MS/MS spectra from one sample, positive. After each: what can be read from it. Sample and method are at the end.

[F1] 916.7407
- S (> 33 %): 617.515	95.086 [C7H11+]	81.071 [C6H9+]	603.536 [C39H71O4+]	109.102 [C8H13+]	83.086 [C6H11+]	67.055 [C5H7+]	121.102	601.520	135.117
- M (8–33 %): 279.232	147.117 [C11H15+]	97.102 [C7H13+]	619.530
Identity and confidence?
Tentative composition C59H98NO6+. The spectrum may be mixed. Observed at 17.1 min. Collision energy 27.5.

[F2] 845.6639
- S (> 33 %): 845.662 [C53H90NaO6+ (precursor)]
- M (8–33 %): 541.424 [C33H58NaO4+]	565.424 [C35H58NaO4+]	519.442	645.486 [C41H66NaO4+]	95.086 [C7H11+]	81.071 [C6H9+]
- W (≤ 8 %): 109.102 [C8H13+]	67.055 [C5H7+]	569.456 [C35H62NaO4+]	121.102	83.086 [C6H11+]	591.439 [C37H60NaO4+]	543.442
Identity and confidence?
Tentative composition C53H90NaO6+. Observed at 17.1 min. Collision energy 27.5.

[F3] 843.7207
- S (> 33 %): 587.466	321.241 [C15H33N2O5+]	81.071 [C6H9+]	95.086 [C7H11+]	67.055 [C5H7+]	109.102 [C8H13+]	83.086 [C6H11+]
- M (8–33 %): 293.209 [C13H29N2O5+]	615.497	69.071 [C5H9+]	71.086 [C5H11+]	121.102	97.102 [C7H13+]	135.117
What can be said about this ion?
Tentative composition C52H95N2O6+. This ion alone may not settle the call. Observed at 17.1 min. Collision energy 27.5.

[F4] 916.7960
- S (> 33 %): 617.515 [C39H69O5+]	603.536 [C39H71O4+]	95.086 [C7H11+]	81.071 [C6H9+]	279.232 [C18H31O2+]
- M (8–33 %): 147.117 [C11H15+]	99.081 [C6H11O+]	109.102 [C8H13+]	121.102	135.117	83.086 [C6H11+]	67.055 [C5H7+]	265.253 [C18H33O+]	97.102 [C7H13+]
What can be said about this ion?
Tentative composition C57H106NO7+. Observed at 17.2 min. Collision energy 27.5.

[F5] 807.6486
- S (> 33 %): 807.648 [C50H88NaO6+ (precursor)]
- M (8–33 %): 95.086 [C7H11+]	81.071 [C6H9+]	507.442
- W (≤ 8 %): 83.086 [C6H11+]	109.102 [C8H13+]	529.424 [C32H58NaO4+]	121.102	96.964	505.427	525.394 [C32H54NaO4+]	135.117	527.410 [C32H56NaO4+]	67.055 [C5H7+]
What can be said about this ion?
Tentative composition C50H88NaO6+. Observed at 17.1 min. Collision energy 27.5.

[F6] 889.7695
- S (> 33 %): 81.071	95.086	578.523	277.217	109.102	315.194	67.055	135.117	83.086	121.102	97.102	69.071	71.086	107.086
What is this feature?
Tentative composition C55H102NO7+. Observed at 17.1 min. Collision energy 27.5.

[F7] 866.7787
- S (> 33 %): 95.086 [C7H11+]	81.071 [C6H9+]	121.102	67.055 [C5H7+]	109.102 [C8H13+]	135.117	83.086 [C6H11+]	93.070 [C7H9+]	69.071 [C5H9+]	545.457	107.086 [C8H11+]	577.520	119.086 [C9H11+]
- M (8–33 %): 123.117
What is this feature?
Tentative composition C53H104NO7+. The spectrum may be mixed. Observed at 17.1 min. Collision energy 27.5.

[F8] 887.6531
- S (> 33 %): 819.649	95.086 [C7H11+]
- M (8–33 %): 81.071 [C6H9+]	90.092	96.964	83.086 [C6H11+]	633.448	121.102	576.506 [C39H69K+•]	67.055 [C5H7+]	97.102 [C7H13+]	607.432	109.102 [C8H13+]	573.487
What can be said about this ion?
The ion is C55H92KO6+. Likely class: Glycerolipids. This ion alone may not settle the call. Observed at 17.1 min. Collision energy 27.5.

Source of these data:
Sample origin: Homo sapiens
Instrument: Thermo Q Exactive Orbitrap
Sample metadata: clinical group: healthy; extract: hexane phase (neutral lipids); material: adipose tissue; extraction phase: HEX; chromatography: Reversed phase; Thermo Accucore C18 (150 x 2.1mm,2.6um); sample source: Gluteal WAT
Study: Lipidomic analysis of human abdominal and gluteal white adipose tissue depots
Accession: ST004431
